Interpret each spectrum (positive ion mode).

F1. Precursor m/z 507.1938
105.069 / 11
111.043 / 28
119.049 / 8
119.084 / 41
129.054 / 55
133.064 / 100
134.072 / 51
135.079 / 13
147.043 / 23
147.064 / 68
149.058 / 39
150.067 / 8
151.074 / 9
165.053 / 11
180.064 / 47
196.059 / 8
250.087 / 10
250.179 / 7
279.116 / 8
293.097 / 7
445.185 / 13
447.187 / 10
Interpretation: By mass alone: 135.079 C9H11O+, 129.054 C6H9O3+, 119.084 C9H11+, 111.043 C6H7O2+, 105.069 C8H9+. Formula candidates: C25H35N2O5S2+ (97% of fragment height). RT 9.0 min.

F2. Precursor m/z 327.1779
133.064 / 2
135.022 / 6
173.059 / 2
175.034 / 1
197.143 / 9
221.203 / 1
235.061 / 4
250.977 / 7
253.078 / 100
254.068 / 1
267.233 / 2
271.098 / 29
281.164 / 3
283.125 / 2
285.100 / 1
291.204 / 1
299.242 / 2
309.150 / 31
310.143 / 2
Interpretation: Ion formula probably C17H27O6+. A better scan would help confirm this. Much of the strong signal is not assigned to this ion. RT 9.1 min.

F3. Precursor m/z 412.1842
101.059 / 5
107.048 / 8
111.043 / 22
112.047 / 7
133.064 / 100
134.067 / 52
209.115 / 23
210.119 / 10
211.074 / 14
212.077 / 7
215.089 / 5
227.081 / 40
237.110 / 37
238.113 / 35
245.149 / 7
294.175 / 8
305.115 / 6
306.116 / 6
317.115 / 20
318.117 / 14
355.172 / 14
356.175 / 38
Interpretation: By mass alone: 111.043 C6H7O2+, 107.048 C7H7O+, 101.059 C5H9O2+. RT 9.3 min.

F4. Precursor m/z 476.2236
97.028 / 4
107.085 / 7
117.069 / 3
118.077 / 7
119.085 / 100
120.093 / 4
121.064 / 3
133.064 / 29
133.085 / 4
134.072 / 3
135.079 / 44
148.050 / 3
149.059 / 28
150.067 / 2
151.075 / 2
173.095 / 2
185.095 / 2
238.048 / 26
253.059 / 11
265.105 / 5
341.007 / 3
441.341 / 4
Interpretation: Formula candidates: C25H34NO8+ (86% of fragment height). If C25H34NO8+: main product ions: 265.105 C14H17O5+, 238.048 C14H8NO3+, 149.059 C9H9O2+, 135.079 C9H11O+, 133.085 C6H13O3+, 133.064 C9H9O+, 119.085 C9H11+, 107.085 C8H11+. RT 9.4 min.

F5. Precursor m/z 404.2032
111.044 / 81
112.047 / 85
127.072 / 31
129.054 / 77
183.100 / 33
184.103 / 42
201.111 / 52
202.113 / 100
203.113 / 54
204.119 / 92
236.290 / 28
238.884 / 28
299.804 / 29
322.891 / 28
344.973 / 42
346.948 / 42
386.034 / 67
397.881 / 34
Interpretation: Ion formula probably C22H30NO6+. A better scan would help confirm this. RT 9.5 min.

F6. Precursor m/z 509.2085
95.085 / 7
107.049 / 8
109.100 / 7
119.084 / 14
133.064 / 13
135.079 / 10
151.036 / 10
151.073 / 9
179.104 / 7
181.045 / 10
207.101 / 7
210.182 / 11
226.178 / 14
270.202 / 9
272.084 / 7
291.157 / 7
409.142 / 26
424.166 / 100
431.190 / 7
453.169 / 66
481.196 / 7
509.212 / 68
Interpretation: By mass alone: 119.084 C9H11+, 109.100 C8H13+, 107.049 C7H7O+, 95.085 C7H11+. RT 9.6 min.

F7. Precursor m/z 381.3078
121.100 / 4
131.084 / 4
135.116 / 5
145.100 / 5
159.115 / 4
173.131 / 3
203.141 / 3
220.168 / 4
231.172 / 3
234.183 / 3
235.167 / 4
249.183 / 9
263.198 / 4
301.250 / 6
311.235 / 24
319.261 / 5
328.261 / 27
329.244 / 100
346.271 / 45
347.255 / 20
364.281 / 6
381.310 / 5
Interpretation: Losses from the precursor: H2O + NH3 to 346.271. Formula candidates: C22H41N2O3+ (67% of fragment height). Top candidate: [M+H]+ of C22H40N2O3. If C22H41N2O3+: assigned ions: 364.281 C22H38NO3+, 346.271 C22H36NO2+, 328.261 C22H34NO+, 319.261 C21H35O2+, 301.250 C21H33O+, 263.198 C17H27O2+, 249.183 C16H25O2+, 159.115 C12H15+, 145.100 C11H13+, 135.116 C10H15+, 121.100 C9H13+. RT 9.7 min.

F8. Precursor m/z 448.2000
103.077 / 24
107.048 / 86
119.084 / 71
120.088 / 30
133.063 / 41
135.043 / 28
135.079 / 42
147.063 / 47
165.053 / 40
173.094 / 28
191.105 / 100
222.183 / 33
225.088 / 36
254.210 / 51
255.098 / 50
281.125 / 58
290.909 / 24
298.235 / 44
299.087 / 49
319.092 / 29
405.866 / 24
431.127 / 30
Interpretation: By mass alone: 135.079 C9H11O+, 119.084 C9H11+, 107.048 C7H7O+. RT 9.7 min.

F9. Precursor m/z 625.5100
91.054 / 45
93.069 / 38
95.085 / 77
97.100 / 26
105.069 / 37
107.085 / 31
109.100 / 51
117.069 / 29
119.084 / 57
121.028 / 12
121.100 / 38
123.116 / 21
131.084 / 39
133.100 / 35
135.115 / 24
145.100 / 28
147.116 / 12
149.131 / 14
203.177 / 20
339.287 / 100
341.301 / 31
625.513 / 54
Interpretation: Formula candidates: C36H69N2O6+ (95% of fragment height). If C36H69N2O6+: fragment formulas: 339.287 C21H39O3+, 203.177 C15H23+, 149.131 C11H17+, 147.116 C11H15+, 145.100 C11H13+, 135.115 C10H15+, 133.100 C10H13+, 131.084 C10H11+, 123.116 C9H15+, 121.100 C9H13+, 121.028 C7H5O2+, 119.084 C9H11+, 117.069 C9H9+, 109.100 C8H13+, 107.085 C8H11+, 105.069 C8H9+, 97.100 C7H13+, 95.085 C7H11+, 93.069 C7H9+, 91.054 C7H7+. RT 9.7 min.

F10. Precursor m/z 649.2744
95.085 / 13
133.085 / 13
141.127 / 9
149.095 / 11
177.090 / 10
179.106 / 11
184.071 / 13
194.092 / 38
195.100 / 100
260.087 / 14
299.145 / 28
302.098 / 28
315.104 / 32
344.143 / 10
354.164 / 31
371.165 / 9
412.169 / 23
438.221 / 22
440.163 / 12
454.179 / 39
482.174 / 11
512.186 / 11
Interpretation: By mass alone: 149.095 C10H13O+, 141.127 C9H17O+, 133.085 C6H13O3+, 95.085 C7H11+. RT 9.8 min.

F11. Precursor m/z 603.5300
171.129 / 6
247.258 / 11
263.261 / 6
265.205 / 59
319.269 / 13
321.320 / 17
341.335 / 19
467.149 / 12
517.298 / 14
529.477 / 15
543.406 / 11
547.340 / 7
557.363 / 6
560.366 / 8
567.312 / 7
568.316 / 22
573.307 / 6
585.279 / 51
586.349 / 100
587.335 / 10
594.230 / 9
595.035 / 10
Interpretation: Ion formula probably C39H71O4+. Much of the strong signal is not assigned to this ion. RT 9.8 min.

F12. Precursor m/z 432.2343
98.983 / 19
107.048 / 8 (C7H7O+)
113.058 / 10 (C6H9O2+)
119.085 / 46 (C9H11+)
120.088 / 23
127.075 / 4 (C7H11O2+)
133.064 / 40 (C9H9O+)
133.085 / 9
134.067 / 25
135.079 / 61 (C9H11O+)
136.082 / 30
173.094 / 7 (C12H13O+)
175.069 / 3
191.105 / 9 (C12H15O2+)
195.137 / 4
230.813 / 4
235.094 / 100 (C13H15O4+)
263.104 / 4
266.077 / 6
296.230 / 4
321.105 / 5
414.078 / 9
Interpretation: Ion formula probably C24H34NO6+. Estimated probability 0.74. RT 9.9 min.

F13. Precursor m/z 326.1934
95.085 / 4 (C7H11+)
133.063 / 6 (C9H9O+)
134.067 / 7
165.088 / 8
179.105 / 8 (C11H15O2+)
207.101 / 23 (C12H15O3+)
208.168 / 27 (C13H22NO+)
209.114 / 6
209.171 / 11
225.110 / 100 (C12H17O4+)
226.178 / 31 (C13H24NO2+)
227.181 / 10
233.036 / 4
263.162 / 7 (C16H23O3+ loss of CH5NO2)
270.134 / 9
281.172 / 20 (C16H25O4+ loss of CH3NO)
307.169 / 5
308.133 / 7
308.171 / 13
308.254 / 9
309.165 / 7
312.062 / 5
Interpretation: Ion formula probably C17H28NO5+. Estimated probability 0.59. RT 10.0 min.

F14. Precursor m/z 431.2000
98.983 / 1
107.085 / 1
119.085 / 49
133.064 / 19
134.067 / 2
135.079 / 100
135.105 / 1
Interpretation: By mass alone: 135.079 C9H11O+, 119.085 C9H11+. Formula candidates: C22H32NaO7+ (90% of fragment height); C17H36O10P+ (90% of fragment height). RT 10.0 min.

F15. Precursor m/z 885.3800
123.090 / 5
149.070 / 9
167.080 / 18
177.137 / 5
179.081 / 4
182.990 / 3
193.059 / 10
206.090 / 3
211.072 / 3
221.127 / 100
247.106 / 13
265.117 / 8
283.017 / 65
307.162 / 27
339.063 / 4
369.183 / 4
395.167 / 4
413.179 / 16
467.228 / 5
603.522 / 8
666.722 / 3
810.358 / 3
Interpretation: By mass alone: 167.080 C8H11N2O2+, 123.090 C7H11N2+. RT 10.1 min.

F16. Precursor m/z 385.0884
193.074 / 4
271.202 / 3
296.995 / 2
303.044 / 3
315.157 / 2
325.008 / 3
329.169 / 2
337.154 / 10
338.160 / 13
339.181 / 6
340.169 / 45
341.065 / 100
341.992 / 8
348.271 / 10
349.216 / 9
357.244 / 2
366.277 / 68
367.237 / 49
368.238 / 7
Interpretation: Ion formula probably C20H17O8+. A better scan would help confirm this. RT 10.1 min.

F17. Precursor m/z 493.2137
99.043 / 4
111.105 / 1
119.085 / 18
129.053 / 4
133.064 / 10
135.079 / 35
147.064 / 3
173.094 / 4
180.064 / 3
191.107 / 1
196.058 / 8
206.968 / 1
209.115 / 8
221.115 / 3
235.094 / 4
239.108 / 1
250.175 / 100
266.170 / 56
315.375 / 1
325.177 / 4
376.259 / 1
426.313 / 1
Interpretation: Formula candidates: C24H33N2O9+ (90% of fragment height). If C24H33N2O9+: assigned ions: 235.094 C13H15O4+, 209.115 C12H17O3+, 196.058 C9H10NO4+, 135.079 C9H11O+, 133.064 C9H9O+, 119.085 C9H11+, 99.043 C5H7O2+. RT 10.2 min.

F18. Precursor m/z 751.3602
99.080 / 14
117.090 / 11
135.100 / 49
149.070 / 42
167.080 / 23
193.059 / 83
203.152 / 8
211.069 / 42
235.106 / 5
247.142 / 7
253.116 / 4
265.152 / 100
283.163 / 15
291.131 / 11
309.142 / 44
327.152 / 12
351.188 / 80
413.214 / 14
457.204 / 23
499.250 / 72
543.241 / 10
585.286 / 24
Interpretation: By mass alone: 167.080 C8H11N2O2+, 135.100 C6H15O3+, 117.090 C6H13O2+, 99.080 C6H11O+. RT 10.2 min.

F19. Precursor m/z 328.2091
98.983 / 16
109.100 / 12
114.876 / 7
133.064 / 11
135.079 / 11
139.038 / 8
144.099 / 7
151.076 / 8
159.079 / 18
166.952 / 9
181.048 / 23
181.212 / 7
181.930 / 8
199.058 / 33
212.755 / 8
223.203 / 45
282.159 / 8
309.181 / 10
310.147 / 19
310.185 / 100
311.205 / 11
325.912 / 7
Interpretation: The ion is C17H30NO5+. A better scan would help confirm this. RT 10.2 min.

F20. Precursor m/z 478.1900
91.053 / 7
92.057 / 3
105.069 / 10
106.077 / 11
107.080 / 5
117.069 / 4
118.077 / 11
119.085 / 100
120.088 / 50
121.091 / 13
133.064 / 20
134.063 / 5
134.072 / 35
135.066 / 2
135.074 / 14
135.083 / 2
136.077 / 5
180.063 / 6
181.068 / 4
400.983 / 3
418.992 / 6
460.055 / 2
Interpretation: By mass alone: 119.085 C9H11+, 105.069 C8H9+, 91.053 C7H7+. RT 10.3 min.

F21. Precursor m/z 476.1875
91.053 / 4 (C7H7+)
105.069 / 7 (C8H9+)
106.077 / 7
117.069 / 3
118.077 / 12 (C9H10+•)
119.085 / 100 (C9H11+)
120.092 / 2
133.064 / 15 (C9H9O+)
134.071 / 32 (C9H10O+•)
135.079 / 5 (C9H11O+)
160.050 / 1
180.064 / 6 (C9H10NO3+)
249.125 / 1
Interpretation: Ion formula probably C24H30NO9+. A better scan would help confirm this. Estimated probability 0.78. RT 10.4 min.

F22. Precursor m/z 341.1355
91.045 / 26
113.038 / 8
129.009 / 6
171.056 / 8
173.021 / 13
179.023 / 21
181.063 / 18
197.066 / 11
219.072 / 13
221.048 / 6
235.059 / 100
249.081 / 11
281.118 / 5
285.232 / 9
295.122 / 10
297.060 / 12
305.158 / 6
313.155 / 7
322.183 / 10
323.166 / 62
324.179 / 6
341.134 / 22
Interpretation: Ion formula probably C20H21O5+. RT 10.4 min.

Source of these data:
Source: Homo sapiens
Instrument: LTQ Orbitrap Velos
Preparation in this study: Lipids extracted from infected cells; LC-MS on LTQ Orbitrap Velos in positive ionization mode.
Sample metadata: treatment: icSARS-CoV delta ORF6 mutant infection; dose: MOI 5; method: lipidomics, positive ionization, LTQ Orbitrap Velos; strain: 2B4; time: 48 h post-infection; material: cells
Title: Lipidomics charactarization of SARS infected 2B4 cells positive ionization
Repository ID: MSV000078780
